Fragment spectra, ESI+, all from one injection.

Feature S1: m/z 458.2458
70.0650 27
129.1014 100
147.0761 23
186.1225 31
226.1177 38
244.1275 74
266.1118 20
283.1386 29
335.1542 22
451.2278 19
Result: By mass alone: 147.0761 C5H11N2O3+, 70.0650 C4H8N+. Commonly read as 70.0650 (proline immonium), though other structures fit. It comes off at 2.4 min.

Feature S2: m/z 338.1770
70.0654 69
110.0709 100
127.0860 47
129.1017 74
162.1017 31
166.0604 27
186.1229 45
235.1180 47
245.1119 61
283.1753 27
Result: By mass alone: 70.0654 C4H8N+. Commonly read as 70.0654 (proline immonium), though other structures fit. It comes off at 2.4 min.

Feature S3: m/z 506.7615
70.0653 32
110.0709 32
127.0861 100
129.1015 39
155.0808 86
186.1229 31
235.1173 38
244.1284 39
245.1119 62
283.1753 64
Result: By mass alone: 70.0653 C4H8N+. Commonly read as 70.0653 (proline immonium), though other structures fit. It comes off at 2.4 min.

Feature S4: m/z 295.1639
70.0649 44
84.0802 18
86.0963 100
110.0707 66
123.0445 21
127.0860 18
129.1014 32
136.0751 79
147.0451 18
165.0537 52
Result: [M+H]+ of C15H22N2O4; a weak lead is H-Leu-Tyr-OH, CC(C)CC(N)C(=O)NC(Cc1ccc(O)cc1)C(=O)O or something close to it. Class: Carboxylic acids and derivatives. (p = 0.52). It comes off at 2.4 min.
Chance of each structure for C15H22N2O4 [M+H]+: H-Leu-Tyr-OH, CC(C)CC(N)C(=O)NC(Cc1ccc(O)cc1)C(=O)O: 52%; Ile-Tyr, CCC(C)C(N)C(=O)NC(Cc1ccc(O)cc1)C(=O)O: 9%; something else: 39%
Fragment ions: 147.0451: C9H7O2+ loss of C6H16N2O2; 136.0751: C8H10NO+ loss of C7H13NO3; 127.0860: C6H11N2O+ loss of C9H12O3; 123.0445: C7H7O2+ loss of C8H16N2O2; 86.0963: C5H12N+; 84.0802: C5H10N+; 70.0649: C4H8N+

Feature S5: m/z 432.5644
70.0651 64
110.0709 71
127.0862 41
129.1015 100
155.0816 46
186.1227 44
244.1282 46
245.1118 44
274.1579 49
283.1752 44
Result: By mass alone: 70.0651 C4H8N+. Commonly read as 70.0651 (proline immonium), though other structures fit. It comes off at 2.5 min.

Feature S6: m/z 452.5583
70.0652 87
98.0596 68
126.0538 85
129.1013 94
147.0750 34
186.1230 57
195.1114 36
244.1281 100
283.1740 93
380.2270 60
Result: By mass alone: 70.0652 C4H8N+. Commonly read as 70.0652 (proline immonium), though other structures fit. It comes off at 2.5 min.

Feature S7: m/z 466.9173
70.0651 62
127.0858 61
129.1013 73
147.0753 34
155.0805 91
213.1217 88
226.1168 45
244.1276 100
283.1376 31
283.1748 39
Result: By mass alone: 70.0651 C4H8N+. Commonly read as 70.0651 (proline immonium), though other structures fit. It comes off at 2.5 min.

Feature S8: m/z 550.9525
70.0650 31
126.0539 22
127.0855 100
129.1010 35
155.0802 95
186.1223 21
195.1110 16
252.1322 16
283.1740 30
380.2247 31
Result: By mass alone: 70.0650 C4H8N+. Commonly read as 70.0650 (proline immonium), though other structures fit. It comes off at 2.6 min.

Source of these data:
Sample origin: Homo sapiens
MS platform: maXis
Study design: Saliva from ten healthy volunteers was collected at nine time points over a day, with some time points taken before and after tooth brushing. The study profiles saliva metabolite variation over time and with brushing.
Material: saliva
Time: time point 9
Extract: methanol
Title: SEED - Saliva Metabolomics
Accession: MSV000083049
